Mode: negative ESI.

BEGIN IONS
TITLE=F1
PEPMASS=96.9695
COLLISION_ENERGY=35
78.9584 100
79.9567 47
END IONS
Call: Ion formula H2O4P-; adduct and structure open. Possibly formed in the source. The spectrum may be mixed. It comes off at 161 s.
Peak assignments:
  78.9584: O3P-

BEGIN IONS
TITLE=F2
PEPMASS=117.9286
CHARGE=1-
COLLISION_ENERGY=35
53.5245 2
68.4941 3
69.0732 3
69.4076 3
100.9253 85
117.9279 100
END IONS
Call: Reads as inorganic or metal-containing ion. A better scan would help confirm this. It comes off at 165 s.

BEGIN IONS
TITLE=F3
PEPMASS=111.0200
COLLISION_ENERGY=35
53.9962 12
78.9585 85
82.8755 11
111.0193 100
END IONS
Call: Best ion formula, uncertain: C4H3N2O2-. Some main peaks are unassigned, so the spectrum may be mixed. It comes off at 167 s.

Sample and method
Source: Homo sapiens
Instrument: Thermo Fusion Tribrid Orbitrap
Study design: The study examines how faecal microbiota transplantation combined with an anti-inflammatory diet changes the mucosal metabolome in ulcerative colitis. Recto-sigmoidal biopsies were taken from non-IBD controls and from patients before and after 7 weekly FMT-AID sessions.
Run details: treatment: none (non-IBD control); clinical group: non-IBD control; material: colon biopsy; chromatography: Reversed phase; ACQUITY UPLC CSH C18 (100 x 1 mm, 1.7 um); factor: Control
Data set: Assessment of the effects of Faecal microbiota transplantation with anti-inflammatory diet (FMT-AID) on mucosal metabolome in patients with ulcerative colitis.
